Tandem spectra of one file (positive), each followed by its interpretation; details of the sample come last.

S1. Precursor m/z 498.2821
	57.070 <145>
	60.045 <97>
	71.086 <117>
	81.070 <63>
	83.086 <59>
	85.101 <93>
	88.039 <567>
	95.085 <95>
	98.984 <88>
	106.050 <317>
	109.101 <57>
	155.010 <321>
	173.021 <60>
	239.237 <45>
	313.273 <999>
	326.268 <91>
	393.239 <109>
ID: Tentatively the lipid LPS 16:0 (C22H44NO9P, [M+H]+). Confidence 0.61. Eluted at 6.1 min.
Peaks:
- 393.239: C19H38O6P+
- 326.268: C19H36NO3+
- 313.273: C19H37O3+
- 239.237: C16H31O+
- 173.021: C3H10O6P+
- 155.010: C3H8O5P+
- 109.101: C8H13+
- 106.050: C3H8NO3+
- 98.984: H4O4P+
- 95.085: C7H11+
- 88.039: C3H6NO2+
- 85.101: C6H13+
- 83.086: C6H11+
- 81.070: C6H9+
- 71.086: C5H11+
- 60.045: C2H6NO+
- 57.070: C4H9+

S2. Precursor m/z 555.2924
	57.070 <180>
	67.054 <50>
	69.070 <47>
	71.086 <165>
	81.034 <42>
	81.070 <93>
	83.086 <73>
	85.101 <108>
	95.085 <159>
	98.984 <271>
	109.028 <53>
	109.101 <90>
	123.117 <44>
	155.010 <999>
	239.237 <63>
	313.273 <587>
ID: Likely the lipid LPI 16:0 (C25H49O12P, [M+H-H2O]+). Confidence 0.83. Eluted at 6.0 min.
Peaks:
- 313.273: C19H37O3+
- 239.237: C16H31O+
- 155.010: C3H8O5P+
- 123.117: C9H15+
- 109.101: C8H13+
- 109.028: C6H5O2+
- 98.984: H4O4P+
- 95.085: C7H11+
- 85.101: C6H13+
- 83.086: C6H11+
- 81.070: C6H9+
- 81.034: C5H5O+
- 71.086: C5H11+
- 69.070: C5H9+
- 67.054: C5H7+
- 57.070: C4H9+

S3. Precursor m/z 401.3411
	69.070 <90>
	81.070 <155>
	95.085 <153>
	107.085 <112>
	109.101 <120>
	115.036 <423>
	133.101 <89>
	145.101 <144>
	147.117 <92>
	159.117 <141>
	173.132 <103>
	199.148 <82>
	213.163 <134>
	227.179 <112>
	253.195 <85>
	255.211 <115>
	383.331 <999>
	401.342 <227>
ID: Tentatively 5beta-cholestane-3alpha,7alpha,12alpha,26-tetrol, CC(CO)CCCC(C)C1CCC2C3C(O)CC4CC(O)CCC4(C)C3CC(O)C12C or a related isomer (C27H48O4, [M+H-2H2O]+). Likely class: Steroids and steroid derivatives. Confidence 0.58. Eluted at 6.0 min.
Peaks:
- 401.342: precursor
- 383.331: C27H43O+ (loss of H2O)
- 255.211: C19H27+
- 227.179: C17H23+
- 213.163: C16H21+
- 199.148: C15H19+
- 173.132: C13H17+
- 159.117: C12H15+
- 147.117: C11H15+
- 145.101: C11H13+
- 133.101: C10H13+
- 109.101: C8H13+
- 107.085: C8H11+
- 95.085: C7H11+
- 81.070: C6H9+
- 69.070: C5H9+
Possible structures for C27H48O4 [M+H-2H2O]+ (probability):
- 46% 5beta-cholestane-3alpha,7alpha,12alpha,26-tetrol, CC(CO)CCCC(C)C1CCC2C3C(O)CC4CC(O)CCC4(C)C3CC(O)C12C
- 54% not listed

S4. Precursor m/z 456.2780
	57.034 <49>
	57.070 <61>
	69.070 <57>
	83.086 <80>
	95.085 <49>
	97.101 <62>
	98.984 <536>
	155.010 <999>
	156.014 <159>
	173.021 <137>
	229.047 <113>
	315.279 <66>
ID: Low-mass fragments fit 97.101 C7H13+, 83.086 C6H11+, 69.070 C5H9+, 57.070 C4H9+. No formula scored well. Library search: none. Eluted at 6.1 min.

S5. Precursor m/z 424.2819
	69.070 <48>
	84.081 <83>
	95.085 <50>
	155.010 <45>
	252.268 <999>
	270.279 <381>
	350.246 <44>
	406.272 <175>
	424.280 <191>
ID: Likely the lipid LPE O-15:1 (C20H42NO6P, [M+H]+). Confidence 0.71. Eluted at 6.0 min.
Peaks:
- 424.280: precursor
- 406.272: C20H41NO5P+ (loss of H2O)
- 270.279: C17H36NO+
- 252.268: C17H34N+
- 155.010: C3H8O5P+
- 95.085: C7H11+
- 84.081: C5H10N+
- 69.070: C5H9+

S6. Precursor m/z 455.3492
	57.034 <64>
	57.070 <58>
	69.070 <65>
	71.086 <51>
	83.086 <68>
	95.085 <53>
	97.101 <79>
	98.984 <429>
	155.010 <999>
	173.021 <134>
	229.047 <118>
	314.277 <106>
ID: Low-mass fragments fit 97.101 C7H13+, 95.085 C7H11+, 83.086 C6H11+, 71.086 C5H11+, 69.070 C5H9+, 57.070 C4H9+, 57.034 C3H5O+. Ranked ion formulas (unconfirmed): C28H48NaO3+ 0.09. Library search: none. Eluted at 6.1 min.

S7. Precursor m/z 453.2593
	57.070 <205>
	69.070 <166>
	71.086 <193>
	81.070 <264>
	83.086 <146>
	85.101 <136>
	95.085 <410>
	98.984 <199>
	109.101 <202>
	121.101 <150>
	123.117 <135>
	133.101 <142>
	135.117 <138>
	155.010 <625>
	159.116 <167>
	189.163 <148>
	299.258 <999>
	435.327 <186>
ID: Ion formula probably C21H42O8P+. Likely class: Glycerophospholipids. Confidence 0.70. Eluted at 6.0 min.
Peaks:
- 299.258: C18H35O3+
- 189.163: C14H21+
- 159.116: C12H15+
- 155.010: C3H8O5P+
- 133.101: C10H13+
- 123.117: C9H15+
- 109.101: C8H13+
- 98.984: H4O4P+
- 95.085: C7H11+
- 85.101: C6H13+
- 83.086: C6H11+
- 81.070: C6H9+
- 71.086: C5H11+
- 69.070: C5H9+
- 57.070: C4H9+

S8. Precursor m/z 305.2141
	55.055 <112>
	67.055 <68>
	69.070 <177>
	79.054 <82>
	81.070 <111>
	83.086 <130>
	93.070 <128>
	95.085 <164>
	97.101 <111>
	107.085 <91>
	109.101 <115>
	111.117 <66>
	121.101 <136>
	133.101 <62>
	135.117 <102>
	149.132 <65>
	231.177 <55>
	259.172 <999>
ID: C16H33O3S+; most likely C16H32O3S as [M+H]+. No structure assigned. Confidence 0.77. Eluted at 6.0 min.
Peaks:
- 259.172: C14H27O2S+ (loss of C2H6O)
- 231.177: C13H27OS+ (loss of C3H6O2)
- 149.132: C11H17+
- 133.101: C10H13+
- 111.117: C8H15+
- 109.101: C8H13+
- 107.085: C8H11+
- 97.101: C7H13+
- 95.085: C7H11+
- 93.070: C7H9+
- 83.086: C6H11+
- 81.070: C6H9+
- 79.054: C6H7+
- 69.070: C5H9+
- 67.055: C5H7+
- 55.055: C4H7+

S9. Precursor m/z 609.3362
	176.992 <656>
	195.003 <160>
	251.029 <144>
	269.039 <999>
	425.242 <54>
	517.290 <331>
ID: Ion formula probably C27H55NaO11P+. Confidence 0.57. Eluted at 6.1 min.
Peaks:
- 269.039: C6H15NaO8P+
- 251.029: C6H13NaO7P+
- 195.003: C3H9NaO6P+
- 176.992: C3H7NaO5P+
Possible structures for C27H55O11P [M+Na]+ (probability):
- 15% CCCCCCCCCCCCCCCCCC(=O)OCC(O)COP(=O)(OCC(O)CO)OCC(O)CO (in silico)
- 85% not listed

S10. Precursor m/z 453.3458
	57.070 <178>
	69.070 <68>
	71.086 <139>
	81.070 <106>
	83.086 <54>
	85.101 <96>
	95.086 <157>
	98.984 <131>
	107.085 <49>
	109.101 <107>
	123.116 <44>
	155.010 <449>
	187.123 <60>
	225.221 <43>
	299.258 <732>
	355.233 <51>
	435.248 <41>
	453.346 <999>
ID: Low-mass fragments fit 123.116 C9H15+, 109.101 C8H13+, 107.085 C8H11+, 95.086 C7H11+, 85.101 C6H13+, 83.086 C6H11+, 81.070 C6H9+, 71.086 C5H11+, 69.070 C5H9+, 57.070 C4H9+. No formula scored well. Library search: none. Eluted at 6.0 min.

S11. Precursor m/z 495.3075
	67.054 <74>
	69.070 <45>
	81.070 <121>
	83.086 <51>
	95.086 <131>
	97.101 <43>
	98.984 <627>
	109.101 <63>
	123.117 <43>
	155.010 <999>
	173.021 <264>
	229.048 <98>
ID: C24H48O8P+; most likely C24H47O8P as [M+H]+. No structure assigned. Likely class: Glycerophospholipids. Confidence 0.99. Eluted at 6.1 min.
Peaks:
- 229.048: C6H14O7P+
- 173.021: C3H10O6P+
- 155.010: C3H8O5P+
- 123.117: C9H15+
- 109.101: C8H13+
- 98.984: H4O4P+
- 97.101: C7H13+
- 95.086: C7H11+
- 83.086: C6H11+
- 81.070: C6H9+
- 69.070: C5H9+
- 67.054: C5H7+

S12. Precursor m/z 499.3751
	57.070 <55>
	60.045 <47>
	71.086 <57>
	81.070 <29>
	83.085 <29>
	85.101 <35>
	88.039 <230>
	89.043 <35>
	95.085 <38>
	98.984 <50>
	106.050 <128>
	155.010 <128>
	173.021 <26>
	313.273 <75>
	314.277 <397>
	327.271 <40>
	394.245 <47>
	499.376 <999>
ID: Low-mass fragments fit 106.050 C3H8NO3+, 95.085 C7H11+, 88.039 C3H6NO2+, 85.101 C6H13+, 83.085 C6H11+, 81.070 C6H9+, 71.086 C5H11+, 60.045 C2H6NO+, 57.070 C4H9+. No formula scored well. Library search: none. Eluted at 6.1 min.

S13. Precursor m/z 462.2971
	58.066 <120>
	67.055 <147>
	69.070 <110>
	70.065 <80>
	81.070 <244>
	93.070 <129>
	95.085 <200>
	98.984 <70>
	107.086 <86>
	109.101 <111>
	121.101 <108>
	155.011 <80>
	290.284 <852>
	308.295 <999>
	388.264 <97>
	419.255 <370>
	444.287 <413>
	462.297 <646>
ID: Likely the lipid LPE O-18:3 (C23H44NO6P, [M+H]+). Confidence 0.84. Eluted at 6.2 min.
Peaks:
- 462.297: precursor
- 444.287: C23H43NO5P+ (loss of H2O)
- 419.255: C21H40O6P+ (loss of C2H5N)
- 308.295: C20H38NO+
- 290.284: C20H36N+
- 155.011: C3H8O5P+
- 109.101: C8H13+
- 107.086: C8H11+
- 98.984: H4O4P+
- 95.085: C7H11+
- 93.070: C7H9+
- 81.070: C6H9+
- 70.065: C4H8N+
- 69.070: C5H9+
- 67.055: C5H7+
- 58.066: C3H8N+

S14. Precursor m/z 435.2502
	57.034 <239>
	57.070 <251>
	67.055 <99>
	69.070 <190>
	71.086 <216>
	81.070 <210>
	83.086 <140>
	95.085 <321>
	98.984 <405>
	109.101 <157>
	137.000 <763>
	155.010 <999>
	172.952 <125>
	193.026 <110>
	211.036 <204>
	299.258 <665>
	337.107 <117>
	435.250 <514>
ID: Tentatively the lipid LPG 15:0 (C21H43O9P, [M+H-2H2O]+). Confidence 0.63. Eluted at 5.9 min.
Peaks:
- 435.250: precursor
- 299.258: C18H35O3+
- 211.036: C6H12O6P+
- 193.026: C6H10O5P+
- 155.010: C3H8O5P+
- 137.000: C3H6O4P+
- 109.101: C8H13+
- 98.984: H4O4P+
- 95.085: C7H11+
- 83.086: C6H11+
- 81.070: C6H9+
- 71.086: C5H11+
- 69.070: C5H9+
- 67.055: C5H7+
- 57.070: C4H9+
- 57.034: C3H5O+

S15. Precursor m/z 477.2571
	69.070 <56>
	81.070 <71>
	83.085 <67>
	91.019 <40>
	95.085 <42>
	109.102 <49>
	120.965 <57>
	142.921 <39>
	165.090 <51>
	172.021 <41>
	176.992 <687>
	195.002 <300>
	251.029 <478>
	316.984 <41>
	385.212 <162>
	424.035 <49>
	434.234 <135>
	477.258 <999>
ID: Tentatively the lipid LPG O-15:1 (C21H43O8P, [M+Na]+). Confidence 0.57. Eluted at 6.2 min.
Peaks:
- 477.258: precursor
- 385.212: C18H35NaO5P+ (loss of C3H8O3)
- 251.029: C6H13NaO7P+
- 195.002: C3H9NaO6P+
- 176.992: C3H7NaO5P+
- 165.090: C10H13O2+
- 109.102: C8H13+
- 95.085: C7H11+
- 83.085: C6H11+
- 81.070: C6H9+
- 69.070: C5H9+

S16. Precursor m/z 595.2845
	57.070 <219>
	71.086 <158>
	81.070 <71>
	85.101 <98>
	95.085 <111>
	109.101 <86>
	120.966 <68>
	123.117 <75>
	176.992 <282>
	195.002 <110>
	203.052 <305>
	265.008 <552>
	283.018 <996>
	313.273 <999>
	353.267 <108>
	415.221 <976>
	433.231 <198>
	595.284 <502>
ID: Likely the lipid LPI 16:0 (C25H49O12P, [M+Na]+). Confidence 0.82. Eluted at 6.0 min.
Peaks:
- 595.284: precursor
- 433.231: C19H39NaO7P+
- 415.221: C19H37NaO6P+
- 353.267: C19H38NaO4+
- 313.273: C19H37O3+
- 283.018: C6H13NaO9P+
- 265.008: C6H11NaO8P+
- 203.052: C6H12NaO6+
- 195.002: C3H9NaO6P+
- 176.992: C3H7NaO5P+
- 123.117: C9H15+
- 109.101: C8H13+
- 95.085: C7H11+
- 85.101: C6H13+
- 81.070: C6H9+
- 71.086: C5H11+
- 57.070: C4H9+

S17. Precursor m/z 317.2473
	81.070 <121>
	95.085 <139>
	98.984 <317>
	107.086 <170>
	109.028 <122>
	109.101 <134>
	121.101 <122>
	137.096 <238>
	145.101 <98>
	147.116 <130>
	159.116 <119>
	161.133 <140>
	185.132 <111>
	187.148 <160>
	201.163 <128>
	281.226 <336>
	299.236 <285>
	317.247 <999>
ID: C21H33O2+; most likely C21H32O2 as [M+H]+. No structure assigned. Likely class: Steroids and steroid derivatives. Confidence 0.81. Eluted at 6.2 min.
Peaks:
- 317.247: precursor
- 281.226: C21H29+ (loss of 2 H2O)
- 201.163: C15H21+
- 187.148: C14H19+
- 185.132: C14H17+
- 161.133: C12H17+
- 159.116: C12H15+
- 147.116: C11H15+
- 145.101: C11H13+
- 137.096: C9H13O+
- 109.101: C8H13+
- 109.028: C6H5O2+
- 107.086: C8H11+
- 95.085: C7H11+
- 81.070: C6H9+
Possible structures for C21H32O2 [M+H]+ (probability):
- 23% 5beta-pregnan-3,20-dione, CC(=O)C1CCC2C3CCC4CC(=O)CCC4(C)C3CCC12C
- 11% CC1=C2CC(O)CCC2(C)C2CCC3(C)C(=O)C(C)CC3C2C1
- 5% CC1=C2CCC3C(CCC4(C)C3CCC4(C)O)C2(C)CCC1=O
- 4% Aglawone, CC=C1C(=O)CC2C3CCC4CC(O)CCC4(C)C3CCC12C
- 4% CC(=O)C1(C)CCC2C3CCC4CC(O)CCC45C(CC21C)C35
- 53% not listed

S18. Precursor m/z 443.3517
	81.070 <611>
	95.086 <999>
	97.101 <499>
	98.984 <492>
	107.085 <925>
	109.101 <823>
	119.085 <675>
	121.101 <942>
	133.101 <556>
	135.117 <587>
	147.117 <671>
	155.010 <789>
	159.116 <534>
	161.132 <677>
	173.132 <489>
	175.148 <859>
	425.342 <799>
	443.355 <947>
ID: Losses from the precursor: H2O to 425.342. Low-mass fragments fit 173.132 C13H17+, 161.132 C12H17+, 159.116 C12H15+, 147.117 C11H15+, 133.101 C10H13+, 119.085 C9H11+, 109.101 C8H13+, 107.085 C8H11+, 97.101 C7H13+, 95.086 C7H11+, 81.070 C6H9+. No formula scored well. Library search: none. Eluted at 5.9 min.

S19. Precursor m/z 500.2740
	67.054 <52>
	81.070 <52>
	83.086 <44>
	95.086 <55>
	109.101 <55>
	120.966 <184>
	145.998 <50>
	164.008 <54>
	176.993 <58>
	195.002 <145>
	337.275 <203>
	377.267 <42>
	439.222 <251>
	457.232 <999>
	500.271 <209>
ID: Tentatively the lipid LPE 18:2 (C23H44NO7P, [M+Na]+). Confidence 0.53. Eluted at 6.0 min.
Peaks:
- 500.271: precursor
- 457.232: C21H39NaO7P+ (loss of C2H5N)
- 439.222: C21H37NaO6P+ (loss of C2H7NO)
- 337.275: C21H37O3+
- 195.002: C3H9NaO6P+
- 176.993: C3H7NaO5P+
- 164.008: C2H8NNaO4P+
- 145.998: C2H6NNaO3P+
- 109.101: C8H13+
- 95.086: C7H11+
- 83.086: C6H11+
- 81.070: C6H9+
- 67.054: C5H7+

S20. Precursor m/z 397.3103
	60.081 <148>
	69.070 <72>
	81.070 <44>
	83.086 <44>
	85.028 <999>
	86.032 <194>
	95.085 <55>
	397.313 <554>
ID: Low-mass fragments fit 95.085 C7H11+, 85.028 C4H5O2+, 69.070 C5H9+, 60.081 C3H10N+. Commonly read as 85.028 (the acylcarnitine marker), though other structures fit. No formula scored well. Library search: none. Eluted at 5.9 min.

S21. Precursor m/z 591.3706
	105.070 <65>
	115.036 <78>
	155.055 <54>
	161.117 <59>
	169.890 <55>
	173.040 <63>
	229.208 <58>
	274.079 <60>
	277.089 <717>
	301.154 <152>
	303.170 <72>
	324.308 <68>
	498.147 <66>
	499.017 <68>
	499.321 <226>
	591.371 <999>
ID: Low-mass fragments fit 161.117 C8H17O3+, 105.070 C8H9+. No formula scored well. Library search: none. Eluted at 6.1 min.

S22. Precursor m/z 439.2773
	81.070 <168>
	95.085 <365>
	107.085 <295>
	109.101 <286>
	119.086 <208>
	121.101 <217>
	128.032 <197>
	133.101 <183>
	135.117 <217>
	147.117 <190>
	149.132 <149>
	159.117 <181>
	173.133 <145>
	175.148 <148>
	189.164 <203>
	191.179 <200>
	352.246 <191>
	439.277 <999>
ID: Ion formula probably C21H40N2NaO6+. Confidence 0.66. Eluted at 6.1 min.
Peaks:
- 439.277: precursor
- 352.246: C18H35NNaO4+ (loss of C3H5NO2)
- 191.179: C14H23+
- 189.164: C14H21+
- 175.148: C13H19+
- 173.133: C13H17+
- 159.117: C12H15+
- 149.132: C11H17+
- 147.117: C11H15+
- 133.101: C10H13+
- 128.032: C3H7NNaO3+
- 119.086: C9H11+
- 109.101: C8H13+
- 107.085: C8H11+
- 95.085: C7H11+
- 81.070: C6H9+

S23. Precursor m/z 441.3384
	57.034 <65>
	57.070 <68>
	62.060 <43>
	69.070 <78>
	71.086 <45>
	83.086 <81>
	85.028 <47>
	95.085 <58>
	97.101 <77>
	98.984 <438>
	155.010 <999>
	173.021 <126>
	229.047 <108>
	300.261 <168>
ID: Low-mass fragments fit 97.101 C7H13+, 95.085 C7H11+, 83.086 C6H11+, 69.070 C5H9+, 57.070 C4H9+, 57.034 C3H5O+. No formula scored well. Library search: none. Eluted at 5.9 min.

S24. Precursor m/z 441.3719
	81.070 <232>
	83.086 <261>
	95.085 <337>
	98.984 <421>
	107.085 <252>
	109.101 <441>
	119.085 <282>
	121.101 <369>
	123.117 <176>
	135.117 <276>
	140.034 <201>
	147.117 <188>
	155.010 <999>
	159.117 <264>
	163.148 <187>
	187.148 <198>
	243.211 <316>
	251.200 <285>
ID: The ion is C30H49O2+. Confidence 0.99. Eluted at 6.0 min.
Peaks:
- 251.200: C16H27O2+
- 243.211: C18H27+
- 187.148: C14H19+
- 163.148: C12H19+
- 159.117: C12H15+
- 147.117: C11H15+
- 123.117: C9H15+
- 119.085: C9H11+
- 109.101: C8H13+
- 107.085: C8H11+
- 95.085: C7H11+
- 83.086: C6H11+
- 81.070: C6H9+

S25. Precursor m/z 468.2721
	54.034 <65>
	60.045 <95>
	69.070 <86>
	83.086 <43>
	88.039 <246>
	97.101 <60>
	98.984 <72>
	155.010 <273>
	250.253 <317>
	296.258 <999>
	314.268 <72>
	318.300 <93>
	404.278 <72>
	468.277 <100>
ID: Tentatively the lipid LPS O-15:1 (C21H42NO8P, [M+H]+). Confidence 0.89. Eluted at 6.0 min.
Peaks:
- 468.277: precursor
- 318.300: C18H40NO3+
- 314.268: C18H36NO3+
- 296.258: C18H34NO2+
- 250.253: C17H32N+
- 155.010: C3H8O5P+
- 98.984: H4O4P+
- 97.101: C7H13+
- 88.039: C3H6NO2+
- 83.086: C6H11+
- 69.070: C5H9+
- 60.045: C2H6NO+
- 54.034: C3H4N+

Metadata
Source given for the study: environmental samples
MS platform: Q Exactive
Method: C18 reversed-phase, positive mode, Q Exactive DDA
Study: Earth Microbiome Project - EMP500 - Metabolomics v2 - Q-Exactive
